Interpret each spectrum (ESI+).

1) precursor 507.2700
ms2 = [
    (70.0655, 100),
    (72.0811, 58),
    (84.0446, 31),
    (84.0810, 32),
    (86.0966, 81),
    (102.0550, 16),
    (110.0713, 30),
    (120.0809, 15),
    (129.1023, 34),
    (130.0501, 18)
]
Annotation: By mass alone: 130.0501 C5H8NO3+, 120.0809 C8H10N+, 110.0713 C5H8N3+, 102.0550 C4H8NO2+, 86.0966 C5H12N+, 84.0810 C5H10N+, 84.0446 C4H6NO+, 72.0811 C4H10N+, 70.0655 C4H8N+. No confident formula. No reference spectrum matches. Observed at 120 s.

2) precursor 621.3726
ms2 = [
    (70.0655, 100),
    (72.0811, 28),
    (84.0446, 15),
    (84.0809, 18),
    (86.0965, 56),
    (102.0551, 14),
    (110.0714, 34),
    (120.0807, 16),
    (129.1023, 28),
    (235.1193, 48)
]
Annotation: Likely formula C29H48N8O7 ([M+H]+, ion C29H49N8O7+). Class: Polypeptides. Observed at 154 s.
Peak formulas, by exact mass: 70.0655 C4H8N+; 72.0811 C4H10N+; 84.0446 C4H6NO+; 84.0809 C5H10N+; 86.0965 C5H12N+; 102.0551 C4H8NO2+; 110.0714 C5H8N3+; 120.0807 C8H10N+; 235.1193 C11H15N4O2+

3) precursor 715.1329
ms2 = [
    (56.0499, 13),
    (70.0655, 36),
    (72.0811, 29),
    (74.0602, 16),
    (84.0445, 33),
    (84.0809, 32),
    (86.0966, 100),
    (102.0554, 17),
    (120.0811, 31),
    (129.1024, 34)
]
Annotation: By mass alone: 120.0811 C8H10N+, 102.0554 C4H8NO2+, 86.0966 C5H12N+, 84.0809 C5H10N+, 84.0445 C4H6NO+, 74.0602 C3H8NO+, 72.0811 C4H10N+, 70.0655 C4H8N+, 56.0499 C3H6N+. No confident formula. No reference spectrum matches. Observed at 270 s.

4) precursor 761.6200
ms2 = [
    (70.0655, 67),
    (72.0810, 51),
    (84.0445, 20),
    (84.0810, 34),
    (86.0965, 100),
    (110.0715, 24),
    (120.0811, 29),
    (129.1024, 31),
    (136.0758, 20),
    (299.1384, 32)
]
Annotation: By mass alone: 136.0758 C8H10NO+, 120.0811 C8H10N+, 110.0715 C5H8N3+, 86.0965 C5H12N+, 84.0810 C5H10N+, 84.0445 C4H6NO+, 72.0810 C4H10N+, 70.0655 C4H8N+. No confident formula. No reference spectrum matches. Observed at 272 s.

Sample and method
Organism or sample type: Mus musculus
Mass spectrometer: Q Exactive
Method: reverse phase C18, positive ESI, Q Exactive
Extract: methanol-water (1:1)
Data set: ABX 3D Mouse Plates 1-16
